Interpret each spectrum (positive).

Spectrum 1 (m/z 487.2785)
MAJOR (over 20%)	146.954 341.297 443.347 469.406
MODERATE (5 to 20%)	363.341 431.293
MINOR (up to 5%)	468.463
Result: Best ion formula, uncertain: C23H45NaO7P+. A better scan would help confirm this. tR 9.1 min.

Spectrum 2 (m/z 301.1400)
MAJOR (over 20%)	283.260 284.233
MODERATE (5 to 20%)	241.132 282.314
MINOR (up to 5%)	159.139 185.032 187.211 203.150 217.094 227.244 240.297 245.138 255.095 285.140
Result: Best ion formula, uncertain: C16H22NaO4+. A better scan would help confirm this. tR 9.1 min.

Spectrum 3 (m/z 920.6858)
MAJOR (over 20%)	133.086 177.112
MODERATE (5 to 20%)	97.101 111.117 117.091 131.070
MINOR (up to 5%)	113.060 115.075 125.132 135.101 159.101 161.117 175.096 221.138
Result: C46H98NO16+; most likely C46H94O16 as [M+NH4]+. No structure assigned. (p = 0.81). tR 9.2 min.
Annotated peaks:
  177.112 C8H17O4+
  175.096 C8H15O4+
  133.086 C6H13O3+
  131.070 C6H11O3+
  117.091 C6H13O2+
  111.117 C8H15+
  97.101 C7H13+
Ranked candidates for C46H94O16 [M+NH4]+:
  CCCCCCCCCCCCCCCCOCCOCCOCCOCCOCCOCCOCCOCCOCCOCCOCCOCCOCCOCCOCCO, p=0.45
  something else, p=0.55

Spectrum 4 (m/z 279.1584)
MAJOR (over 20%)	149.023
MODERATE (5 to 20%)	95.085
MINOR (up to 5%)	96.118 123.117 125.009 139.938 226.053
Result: [M+H]+ of C16H22O4; a weak lead is Dibutyl phthalate, CCCCOC(=O)c1ccccc1C(=O)OCCCC or something close to it. Likely class: Benzene and substituted derivatives. (p = 0.52). tR 9.3 min.
Annotated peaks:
  149.023 C8H5O3+
  95.085 C7H11+
Ranked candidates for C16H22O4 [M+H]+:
  Dibutyl phthalate, CCCCOC(=O)c1ccccc1C(=O)OCCCC, p=0.52
  Diisobutyl phthalate, CC(C)COC(=O)c1ccccc1C(=O)OCC(C)C, p=0.07
  MEHP, CCCCC(CC)COC(=O)c1ccccc1C(=O)O, p=0.05
  something else, p=0.36

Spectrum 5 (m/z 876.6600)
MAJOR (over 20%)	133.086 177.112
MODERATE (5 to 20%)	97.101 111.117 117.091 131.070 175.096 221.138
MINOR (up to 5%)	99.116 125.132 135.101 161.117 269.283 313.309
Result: C44H94NO15+; most likely C44H90O15 as [M+NH4]+. No structure assigned. Likely class: Organooxygen compounds. (p = 0.84). tR 9.4 min.
Annotated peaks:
  313.309 C20H41O2+
  221.138 C10H21O5+
  177.112 C8H17O4+
  175.096 C8H15O4+
  133.086 C6H13O3+
  131.070 C6H11O3+
  117.091 C6H13O2+
  111.117 C8H15+
  97.101 C7H13+
Ranked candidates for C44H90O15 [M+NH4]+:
  CCCCCCCCCCCCCCCCOCCOCCOCCOCCOCCOCCOCCOCCOCCOCCOCCOCCOCCOCCO, p=0.48
  something else, p=0.52

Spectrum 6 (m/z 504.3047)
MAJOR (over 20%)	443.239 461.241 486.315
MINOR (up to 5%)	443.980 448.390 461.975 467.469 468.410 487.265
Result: Ion formula C23H48NNaO7P+; adduct and structure open. A better scan would help confirm this. Much of the strong signal is not assigned to this ion. tR 9.4 min.

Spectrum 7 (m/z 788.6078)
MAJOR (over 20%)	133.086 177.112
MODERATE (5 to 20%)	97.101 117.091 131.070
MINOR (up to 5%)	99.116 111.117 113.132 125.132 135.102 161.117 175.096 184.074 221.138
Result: [M+NH4]+ of C40H82O13; a weak lead is CCCCCCCCCCCCCCCCOCCOCCOCCOCCOCCOCCOCCOCCOCCOCCOCCOCCO or something close to it. Likely class: Organooxygen compounds. (p = 0.58). tR 9.6 min.
Annotated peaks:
  177.112 C8H17O4+
  133.086 C6H13O3+
  131.070 C6H11O3+
  117.091 C6H13O2+
  111.117 C8H15+
  97.101 C7H13+
Ranked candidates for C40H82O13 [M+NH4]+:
  CCCCCCCCCCCCCCCCOCCOCCOCCOCCOCCOCCOCCOCCOCCOCCOCCOCCO, p=0.58
  CCCCCCCCC(CCCCCC)COCCOCCOCCOCCOCCOCCOCCOCCOCCOCCOCCOCCO, p=0.04
  something else, p=0.38

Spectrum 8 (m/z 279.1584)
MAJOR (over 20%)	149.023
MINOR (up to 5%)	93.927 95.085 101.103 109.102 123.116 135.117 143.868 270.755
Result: [M+H]+ of C16H22O4; a weak lead is Dibutyl phthalate, CCCCOC(=O)c1ccccc1C(=O)OCCCC or something close to it. (p = 0.52). tR 9.7 min.
Annotated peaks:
  149.023 C8H5O3+
Ranked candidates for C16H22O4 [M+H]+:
  Dibutyl phthalate, CCCCOC(=O)c1ccccc1C(=O)OCCCC, p=0.52
  Diisobutyl phthalate, CC(C)COC(=O)c1ccccc1C(=O)OCC(C)C, p=0.07
  MEHP, CCCCC(CC)COC(=O)c1ccccc1C(=O)O, p=0.05
  something else, p=0.36

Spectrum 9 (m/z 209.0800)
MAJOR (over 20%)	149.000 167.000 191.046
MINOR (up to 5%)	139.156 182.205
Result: Best ion formula, uncertain: C11H13O4+. A better scan would help confirm this. Much of the strong signal is not assigned to this ion. tR 9.7 min.

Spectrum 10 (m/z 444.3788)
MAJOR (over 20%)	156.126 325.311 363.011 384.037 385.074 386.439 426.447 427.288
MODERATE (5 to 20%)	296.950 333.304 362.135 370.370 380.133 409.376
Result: Best ion formula, uncertain: C24H50N3O4+. A better scan would help confirm this. Much of the strong signal is not assigned to this ion. tR 9.8 min.

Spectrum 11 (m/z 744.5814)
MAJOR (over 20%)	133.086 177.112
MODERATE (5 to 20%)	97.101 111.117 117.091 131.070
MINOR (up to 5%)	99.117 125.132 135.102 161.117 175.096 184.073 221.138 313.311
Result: [M+NH4]+ of C38H78O12; a weak lead is CCCCCCCCCCCCCCCCOCCOCCOCCOCCOCCOCCOCCOCCOCCOCCOCCO or something close to it. Likely class: Organooxygen compounds. (p = 0.62). tR 9.8 min.
Annotated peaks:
  177.112 C8H17O4+
  133.086 C6H13O3+
  131.070 C6H11O3+
  117.091 C6H13O2+
  111.117 C8H15+
  97.101 C7H13+
Ranked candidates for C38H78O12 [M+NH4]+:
  CCCCCCCCCCCCCCCCOCCOCCOCCOCCOCCOCCOCCOCCOCCOCCOCCO, p=0.62
  something else, p=0.38

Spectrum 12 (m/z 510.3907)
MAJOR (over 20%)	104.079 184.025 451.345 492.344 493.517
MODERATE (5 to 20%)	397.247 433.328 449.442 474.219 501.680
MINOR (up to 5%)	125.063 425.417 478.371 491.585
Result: Best ion formula, uncertain: C26H57NO6P+. A better scan would help confirm this. Much of the strong signal is not assigned to this ion. tR 10.0 min.

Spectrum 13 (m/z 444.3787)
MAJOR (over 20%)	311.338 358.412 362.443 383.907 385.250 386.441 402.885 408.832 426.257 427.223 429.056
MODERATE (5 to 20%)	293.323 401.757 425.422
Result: Likely siloxane background ion. A better scan would help confirm this. (p = 0.93). tR 10.3 min.

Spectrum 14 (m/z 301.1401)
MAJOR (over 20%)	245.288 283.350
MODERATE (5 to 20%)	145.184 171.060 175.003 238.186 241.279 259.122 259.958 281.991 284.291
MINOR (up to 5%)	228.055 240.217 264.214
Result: Ion formula C16H22NaO4+; adduct and structure open. This ion alone may not settle the call. tR 10.4 min.

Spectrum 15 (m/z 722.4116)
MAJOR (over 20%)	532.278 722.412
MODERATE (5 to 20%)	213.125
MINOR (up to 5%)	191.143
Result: [M+Na]+ of C42H57N3O6; best candidate, uncertain: Antioxidant TH-1790, Cc1cc(C(C)(C)C)c(O)c(C)c1Cn1c(=O)n(Cc2c(C)cc(C(C)(C)C)c(O)c2C)c(=O)n(Cc2c(C)cc(C(C)(C)C)c(O)c2C)c1=O. (p = 0.57). tR 10.4 min.
Annotated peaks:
  722.412 precursor
  213.125 C13H18NaO+
  191.143 C13H19O+
Ranked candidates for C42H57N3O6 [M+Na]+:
  Antioxidant TH-1790, Cc1cc(C(C)(C)C)c(O)c(C)c1Cn1c(=O)n(Cc2c(C)cc(C(C)(C)C)c(O)c2C)c(=O)n(Cc2c(C)cc(C(C)(C)C)c(O)c2C)c1=O, p=0.57
  CCc1cc(Cn2c(=O)n(Cc3cc(CC)c(O)c(C(C)(C)C)c3)c(=O)n(Cc3cc(CC)c(O)c(C(C)(C)C)c3)c2=O)cc(C(C)(C)C)c1O, p=0.04
  CC(C)c1cc(Cn2c(=O)n(Cc3cc(C(C)C)c(O)c(C(C)C)c3)c(=O)n(Cc3cc(C(C)C)c(O)c(C(C)C)c3)c2=O)cc(C(C)C)c1O, p=0.04
  something else, p=0.35

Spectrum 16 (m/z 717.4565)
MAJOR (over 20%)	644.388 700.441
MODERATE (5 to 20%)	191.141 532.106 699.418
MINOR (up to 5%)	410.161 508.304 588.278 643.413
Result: Best ion formula, uncertain: C42H61N4O6+. A better scan would help confirm this. Much of the strong signal is not assigned to this ion. tR 10.5 min.

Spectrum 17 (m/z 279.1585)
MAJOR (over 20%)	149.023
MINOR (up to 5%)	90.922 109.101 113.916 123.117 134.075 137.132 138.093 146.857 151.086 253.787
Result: [M+H]+ of C16H22O4; a weak lead is Dibutyl phthalate, CCCCOC(=O)c1ccccc1C(=O)OCCCC or something close to it. Likely class: Benzene and substituted derivatives. (p = 0.51). tR 10.7 min.
Annotated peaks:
  149.023 C8H5O3+
Ranked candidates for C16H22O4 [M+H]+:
  Dibutyl phthalate, CCCCOC(=O)c1ccccc1C(=O)OCCCC, p=0.51
  Diisobutyl phthalate, CC(C)COC(=O)c1ccccc1C(=O)OCC(C)C, p=0.07
  MEHP, CCCCC(CC)COC(=O)c1ccccc1C(=O)O, p=0.05
  something else, p=0.37

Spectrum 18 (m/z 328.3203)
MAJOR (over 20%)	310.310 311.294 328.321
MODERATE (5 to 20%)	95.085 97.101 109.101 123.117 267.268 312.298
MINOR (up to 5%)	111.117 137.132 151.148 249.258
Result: Likely NAE 18:0, CCCCCCCCCCCCCCCCCC(=O)NCCO or a close isomer (C20H41NO2, [M+H]+). Likely class: Organonitrogen compounds. (p = 0.70). tR 10.7 min.
Annotated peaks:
  328.321 precursor
  311.294 C20H39O2+
  310.310 C20H40NO+
  267.268 C18H35O+
  123.117 C9H15+
  109.101 C8H13+
  97.101 C7H13+
  95.085 C7H11+
Ranked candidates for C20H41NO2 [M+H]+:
  NAE 18:0, CCCCCCCCCCCCCCCCCC(=O)NCCO, p=0.70
  something else, p=0.30

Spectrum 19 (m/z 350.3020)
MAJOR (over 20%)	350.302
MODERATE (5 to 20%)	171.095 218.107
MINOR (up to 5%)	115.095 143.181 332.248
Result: Ion formula C20H41NNaO2+; adduct and structure open. This ion alone may not settle the call. tR 10.8 min.

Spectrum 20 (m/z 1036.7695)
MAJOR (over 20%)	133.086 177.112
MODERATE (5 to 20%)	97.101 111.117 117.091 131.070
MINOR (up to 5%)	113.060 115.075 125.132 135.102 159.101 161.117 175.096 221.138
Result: C52H110NO18+; most likely C52H106O18 as [M+NH4]+. No structure assigned. (p = 0.78). tR 10.8 min.
Annotated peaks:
  177.112 C8H17O4+
  175.096 C8H15O4+
  133.086 C6H13O3+
  131.070 C6H11O3+
  117.091 C6H13O2+
  111.117 C8H15+
  97.101 C7H13+
Ranked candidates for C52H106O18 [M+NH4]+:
  CCCCCCCCCCCCCCCCCCOCCOCCOCCOCCOCCOCCOCCOCCOCCOCCOCCOCCOCCOCCOCCOCCOCCO, p=0.48
  something else, p=0.52

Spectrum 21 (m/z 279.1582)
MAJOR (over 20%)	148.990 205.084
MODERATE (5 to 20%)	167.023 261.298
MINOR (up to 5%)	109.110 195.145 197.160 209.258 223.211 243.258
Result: Ion formula C16H23O4+; adduct and structure open. A better scan would help confirm this. tR 11.3 min.

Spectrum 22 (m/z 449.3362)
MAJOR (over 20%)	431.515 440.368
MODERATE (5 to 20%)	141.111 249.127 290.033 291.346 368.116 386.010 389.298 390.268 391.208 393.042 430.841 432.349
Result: Best ion formula, uncertain: C26H45N2O4+. A better scan would help confirm this. Much of the strong signal is not assigned to this ion. tR 11.3 min.

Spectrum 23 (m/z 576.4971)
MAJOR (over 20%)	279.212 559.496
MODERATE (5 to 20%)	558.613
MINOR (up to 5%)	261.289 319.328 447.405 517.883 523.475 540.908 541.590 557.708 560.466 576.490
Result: Best ion formula, uncertain: C36H66NO4+. A better scan would help confirm this. (p = 0.86). tR 11.4 min.
Annotated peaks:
  559.496 C36H65NO3+•

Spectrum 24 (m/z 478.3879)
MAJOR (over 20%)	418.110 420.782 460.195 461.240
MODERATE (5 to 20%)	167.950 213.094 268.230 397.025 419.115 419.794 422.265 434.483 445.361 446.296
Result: Best ion formula, uncertain: C29H52NO4+. A better scan would help confirm this. Much of the strong signal is not assigned to this ion. tR 11.4 min.

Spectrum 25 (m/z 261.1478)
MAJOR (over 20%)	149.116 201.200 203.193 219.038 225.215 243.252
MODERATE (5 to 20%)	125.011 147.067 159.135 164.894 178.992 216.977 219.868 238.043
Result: Best ion formula, uncertain: C16H21O3+. This ion alone may not settle the call. Much of the strong signal is not assigned to this ion. tR 11.6 min.

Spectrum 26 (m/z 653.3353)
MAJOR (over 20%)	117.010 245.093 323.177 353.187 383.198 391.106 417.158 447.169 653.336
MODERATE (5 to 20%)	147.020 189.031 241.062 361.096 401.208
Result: Best ion formula, uncertain: C34H55O8P2+. (p = 0.57). tR 11.7 min.
Annotated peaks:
  653.336 precursor
  447.169 C20H33O7P2+
  417.158 C19H31O6P2+
  391.106 C16H25O7P2+
  383.198 C20H32O5P+
  361.096 C15H23O6P2+
  353.187 C19H30O4P+
  323.177 C18H28O3P+
  245.093 C11H18O4P+
  241.062 C11H14O4P+
  189.031 C7H10O4P+
  147.020 C5H8O3P+

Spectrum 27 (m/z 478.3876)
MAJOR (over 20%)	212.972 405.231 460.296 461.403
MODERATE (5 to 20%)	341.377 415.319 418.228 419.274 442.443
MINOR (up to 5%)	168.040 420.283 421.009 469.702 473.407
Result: Best ion formula, uncertain: C29H52NO4+. A better scan would help confirm this. Much of the strong signal is not assigned to this ion. tR 11.8 min.

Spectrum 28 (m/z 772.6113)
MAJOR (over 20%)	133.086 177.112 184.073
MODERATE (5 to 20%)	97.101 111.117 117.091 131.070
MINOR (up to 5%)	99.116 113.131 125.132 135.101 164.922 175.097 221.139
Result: By mass alone: 133.086 C6H13O3+, 131.070 C6H11O3+, 117.091 C6H13O2+, 111.117 C8H15+, 97.101 C7H13+. Formula: undetermined. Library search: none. tR 11.9 min.

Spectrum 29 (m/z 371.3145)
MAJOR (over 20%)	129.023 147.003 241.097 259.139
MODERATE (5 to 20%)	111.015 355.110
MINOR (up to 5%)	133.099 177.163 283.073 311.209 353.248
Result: Ion formula C22H43O4+; adduct and structure open. A better scan would help confirm this. Much of the strong signal is not assigned to this ion. tR 11.9 min.

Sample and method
Organism: Homo sapiens
Mass spectrometer: LTQ Velos ETD
Study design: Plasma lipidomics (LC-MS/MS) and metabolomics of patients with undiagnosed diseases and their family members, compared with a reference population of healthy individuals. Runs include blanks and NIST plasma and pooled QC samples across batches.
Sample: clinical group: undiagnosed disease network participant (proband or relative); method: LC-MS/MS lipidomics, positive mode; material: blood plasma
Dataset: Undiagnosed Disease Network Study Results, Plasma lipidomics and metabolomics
